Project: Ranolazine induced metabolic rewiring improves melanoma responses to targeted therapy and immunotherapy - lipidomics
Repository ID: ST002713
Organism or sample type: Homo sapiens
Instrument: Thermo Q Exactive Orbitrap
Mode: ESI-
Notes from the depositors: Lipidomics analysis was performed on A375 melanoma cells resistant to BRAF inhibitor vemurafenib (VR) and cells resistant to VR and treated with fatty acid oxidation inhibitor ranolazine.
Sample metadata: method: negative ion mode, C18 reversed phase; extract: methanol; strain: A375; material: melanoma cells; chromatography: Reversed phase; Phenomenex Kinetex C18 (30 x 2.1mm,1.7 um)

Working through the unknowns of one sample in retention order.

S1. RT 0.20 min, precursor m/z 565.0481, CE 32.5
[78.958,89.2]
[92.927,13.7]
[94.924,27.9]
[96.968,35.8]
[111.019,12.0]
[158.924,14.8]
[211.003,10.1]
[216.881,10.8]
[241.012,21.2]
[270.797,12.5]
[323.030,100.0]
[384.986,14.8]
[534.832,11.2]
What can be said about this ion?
Ion formula C15H23N2O17P2-; adduct and structure open. This scan alone may not settle the call.

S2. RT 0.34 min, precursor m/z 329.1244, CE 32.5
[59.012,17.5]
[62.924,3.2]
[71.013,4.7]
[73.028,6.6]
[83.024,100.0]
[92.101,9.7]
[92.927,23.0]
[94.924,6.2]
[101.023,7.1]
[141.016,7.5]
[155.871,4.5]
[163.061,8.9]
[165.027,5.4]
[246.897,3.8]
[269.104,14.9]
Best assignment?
Ion formula probably C15H21O8-. Much of the strong signal is not assigned to this ion. The spectrum may be mixed.

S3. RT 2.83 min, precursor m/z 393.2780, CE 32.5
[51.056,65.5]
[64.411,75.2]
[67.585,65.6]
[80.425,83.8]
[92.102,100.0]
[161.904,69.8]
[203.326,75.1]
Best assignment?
Ion formula probably C20H42O5P-. Much of the strong signal is not assigned to this ion.

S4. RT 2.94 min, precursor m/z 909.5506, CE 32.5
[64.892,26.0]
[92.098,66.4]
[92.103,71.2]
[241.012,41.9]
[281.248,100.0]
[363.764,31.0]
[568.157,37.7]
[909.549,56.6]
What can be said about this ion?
Fragments: 281.248 C18H33O2-, 241.012 C6H10O8P-. Likely formula C49H83O13P ([M-H]-, ion C49H82O13P-). Much of the strong signal is not assigned to this ion.

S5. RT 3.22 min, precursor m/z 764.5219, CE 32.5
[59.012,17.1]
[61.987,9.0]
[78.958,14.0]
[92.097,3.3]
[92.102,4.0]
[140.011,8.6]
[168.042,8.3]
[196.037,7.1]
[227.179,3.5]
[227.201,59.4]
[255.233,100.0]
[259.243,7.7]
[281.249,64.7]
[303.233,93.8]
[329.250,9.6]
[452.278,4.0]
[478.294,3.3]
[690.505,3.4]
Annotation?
Likely formula C43H76NO8P ([M-H]-, ion C43H75NO8P-). Likely class: Glycerophospholipids. (p = 0.81) The spectrum may be mixed.

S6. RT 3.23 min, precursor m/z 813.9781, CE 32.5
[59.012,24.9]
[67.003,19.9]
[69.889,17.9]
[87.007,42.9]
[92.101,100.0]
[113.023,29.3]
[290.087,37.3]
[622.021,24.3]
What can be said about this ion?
Likely multiply charged ion. Another ion of the same compound would help confirm this. (p = 0.90) The spectrum may be mixed.

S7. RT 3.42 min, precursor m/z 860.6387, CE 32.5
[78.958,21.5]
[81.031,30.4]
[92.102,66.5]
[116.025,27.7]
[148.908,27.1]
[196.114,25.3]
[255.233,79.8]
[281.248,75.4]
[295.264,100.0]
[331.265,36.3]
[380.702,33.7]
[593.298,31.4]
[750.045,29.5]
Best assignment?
Peaks explained: 331.265 C22H35O2-, 295.264 C19H35O2-, 281.248 C18H33O2-, 255.233 C16H31O2-. Likely formula C46H90NO8P ([M+HCOO]-, ion C47H91NO10P-).
